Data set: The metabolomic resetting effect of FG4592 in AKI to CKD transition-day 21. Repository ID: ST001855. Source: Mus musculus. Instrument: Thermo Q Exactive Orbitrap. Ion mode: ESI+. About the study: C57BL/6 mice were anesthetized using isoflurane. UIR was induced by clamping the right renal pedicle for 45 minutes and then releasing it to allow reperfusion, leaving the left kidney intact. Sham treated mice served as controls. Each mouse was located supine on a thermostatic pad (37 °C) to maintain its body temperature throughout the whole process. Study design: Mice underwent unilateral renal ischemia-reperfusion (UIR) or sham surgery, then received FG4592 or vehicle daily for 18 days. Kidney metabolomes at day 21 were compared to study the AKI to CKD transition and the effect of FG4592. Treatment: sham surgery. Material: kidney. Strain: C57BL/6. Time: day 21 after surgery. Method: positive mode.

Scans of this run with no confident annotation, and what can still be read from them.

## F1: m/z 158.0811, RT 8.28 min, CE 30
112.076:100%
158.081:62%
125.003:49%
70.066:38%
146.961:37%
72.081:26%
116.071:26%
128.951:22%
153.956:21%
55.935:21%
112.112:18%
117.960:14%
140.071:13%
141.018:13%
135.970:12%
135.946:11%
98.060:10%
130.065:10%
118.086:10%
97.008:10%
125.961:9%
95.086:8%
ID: Likely N-acetylproline, CC(=O)N1CCCC1C(=O)O (C7H11NO3, [M+H]+). The spectrum may be mixed.

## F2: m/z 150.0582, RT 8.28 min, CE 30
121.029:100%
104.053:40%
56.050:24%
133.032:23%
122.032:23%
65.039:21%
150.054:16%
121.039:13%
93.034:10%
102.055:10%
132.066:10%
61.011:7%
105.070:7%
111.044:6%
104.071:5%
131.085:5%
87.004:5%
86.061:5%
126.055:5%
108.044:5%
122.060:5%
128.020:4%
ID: Mass differences fit CH2O2 to 104.053. Small ions: 104.071 C4H10NO2+, 102.055 C4H8NO2+, 86.061 C4H8NO+. The spectrum may be mixed.

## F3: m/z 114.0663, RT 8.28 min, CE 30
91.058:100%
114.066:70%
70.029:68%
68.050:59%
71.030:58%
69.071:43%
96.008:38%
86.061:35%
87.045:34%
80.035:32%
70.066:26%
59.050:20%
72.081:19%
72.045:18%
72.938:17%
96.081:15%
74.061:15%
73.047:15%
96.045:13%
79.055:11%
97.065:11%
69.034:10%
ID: Ion formula probably C4H8N3O+. This spectrum alone may not be enough to confirm it. The spectrum may be mixed.

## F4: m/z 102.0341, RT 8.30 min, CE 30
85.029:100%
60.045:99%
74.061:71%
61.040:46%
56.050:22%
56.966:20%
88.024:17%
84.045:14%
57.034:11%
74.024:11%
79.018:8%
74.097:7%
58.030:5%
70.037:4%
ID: No annotation. The spectrum may be mixed.

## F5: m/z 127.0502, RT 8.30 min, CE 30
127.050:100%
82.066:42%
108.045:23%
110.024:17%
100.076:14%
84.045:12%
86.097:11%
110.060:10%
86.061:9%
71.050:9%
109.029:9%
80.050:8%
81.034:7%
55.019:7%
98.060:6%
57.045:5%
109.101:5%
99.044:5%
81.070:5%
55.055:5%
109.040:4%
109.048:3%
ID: Likely formula C5H6N2O2 ([M+H]+, ion C5H7N2O2+). The spectrum may be mixed.

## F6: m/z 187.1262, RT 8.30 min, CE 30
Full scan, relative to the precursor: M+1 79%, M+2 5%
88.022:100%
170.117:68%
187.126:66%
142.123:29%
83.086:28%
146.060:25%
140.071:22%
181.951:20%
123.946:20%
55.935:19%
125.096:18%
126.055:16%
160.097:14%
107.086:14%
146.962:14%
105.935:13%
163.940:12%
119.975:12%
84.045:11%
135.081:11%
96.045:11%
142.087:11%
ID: Small ions: 83.086 C6H11+.

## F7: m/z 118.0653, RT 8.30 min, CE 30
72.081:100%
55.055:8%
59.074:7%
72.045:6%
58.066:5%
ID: Ion formula C8H8N+; adduct and structure open. The spectrum may be mixed.

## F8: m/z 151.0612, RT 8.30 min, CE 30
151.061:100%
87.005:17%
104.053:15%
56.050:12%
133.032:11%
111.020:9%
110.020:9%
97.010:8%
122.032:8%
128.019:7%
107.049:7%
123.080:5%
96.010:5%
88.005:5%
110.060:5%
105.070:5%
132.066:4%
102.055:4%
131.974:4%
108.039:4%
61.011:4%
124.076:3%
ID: Ion formula probably C5H12NO2S+. The selected precursor is its M+1 isotope peak. The spectrum may be mixed.

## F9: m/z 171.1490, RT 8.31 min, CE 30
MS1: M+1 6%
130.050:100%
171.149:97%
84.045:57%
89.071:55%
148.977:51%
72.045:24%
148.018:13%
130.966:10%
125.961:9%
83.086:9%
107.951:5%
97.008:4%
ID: Ion formula probably C9H19N2O+.

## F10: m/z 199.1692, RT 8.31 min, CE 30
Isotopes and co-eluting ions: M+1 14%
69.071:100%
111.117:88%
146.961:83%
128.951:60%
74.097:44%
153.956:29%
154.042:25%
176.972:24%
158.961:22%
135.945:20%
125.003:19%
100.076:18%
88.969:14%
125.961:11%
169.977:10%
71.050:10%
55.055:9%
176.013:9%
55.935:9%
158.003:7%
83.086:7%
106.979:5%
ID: Ion formula C12H23O2+; adduct and structure open. Much of the strong signal is not assigned to this ion.

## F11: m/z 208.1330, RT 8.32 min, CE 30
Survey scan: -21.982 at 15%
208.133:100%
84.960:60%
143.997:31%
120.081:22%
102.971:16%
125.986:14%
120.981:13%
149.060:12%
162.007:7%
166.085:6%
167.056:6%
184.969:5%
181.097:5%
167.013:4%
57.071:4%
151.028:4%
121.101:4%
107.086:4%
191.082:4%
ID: Ion formula probably C12H18NO2+. Another ion of the same compound would help confirm this. Much of the strong signal is not assigned to this ion.

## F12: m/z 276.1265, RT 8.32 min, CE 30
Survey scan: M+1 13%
126.128:100% (C8H16N+ (C4H6O4S lost))
276.127:78% (C12H22NO4S+ (precursor))
214.071:64%
259.095:46%
230.121:43% (C11H20NO2S+ (CH2O2 lost))
212.110:34% (C11H18NOS+ (CH2O2 + H2O lost))
132.011:32% (C4H6NO2S+ (C8H16O2 lost))
211.941:21%
172.133:21% (C9H18NO2+ (C3H4O2S lost))
195.084:19% (C11H15OS+ (CH7NO3 lost))
154.123:18% (C9H16NO+ (C3H6O3S lost))
97.011:18% (C5H5S+ (C7H17NO4 lost))
253.881:17%
160.060:16% (C6H10NO4+ (C6H12S lost))
149.024:16% (C8H5O3+ (C4H17NOS lost))
109.101:15% (C8H13+ (C4H9NO4S lost))
258.116:15% (C12H20NO3S+ (H2O lost))
229.928:14%
93.070:14% (C7H9+ (C5H13NO4S lost))
235.168:13%
137.096:12% (C9H13O+ (C3H9NO3S lost))
81.071:11% (C6H9+ (C6H13NO4S lost))
ID: Likely formula C12H21NO4S ([M+H]+, ion C12H22NO4S+). Estimated probability 0.74.
Ranked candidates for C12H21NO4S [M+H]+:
  2-(7-carboxyheptyl)-1,3-thiazolidine-4-carboxylic acid, O=C(O)CCCCCCCC1NC(C(=O)O)CS1: 0.35
  not listed: 0.65

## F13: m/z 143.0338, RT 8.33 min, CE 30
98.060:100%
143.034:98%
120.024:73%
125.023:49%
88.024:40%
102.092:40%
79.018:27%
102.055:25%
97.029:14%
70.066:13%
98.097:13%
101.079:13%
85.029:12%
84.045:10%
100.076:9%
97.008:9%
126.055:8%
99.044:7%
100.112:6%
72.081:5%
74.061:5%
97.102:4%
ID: Mass differences fit H2O to 125.023. Small ions: 125.023 C6H5O3+, 99.044 C5H7O2+, 97.029 C5H5O2+, 85.029 C4H5O2+, 79.018 C5H3O+. The spectrum may be mixed.

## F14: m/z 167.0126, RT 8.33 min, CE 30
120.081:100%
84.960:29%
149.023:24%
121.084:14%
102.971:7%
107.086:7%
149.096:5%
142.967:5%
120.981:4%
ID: Unassigned. The spectrum may be mixed.

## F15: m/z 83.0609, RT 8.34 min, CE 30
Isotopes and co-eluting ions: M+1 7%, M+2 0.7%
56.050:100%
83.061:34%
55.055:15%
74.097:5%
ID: Mass differences fit HCN to 56.050.
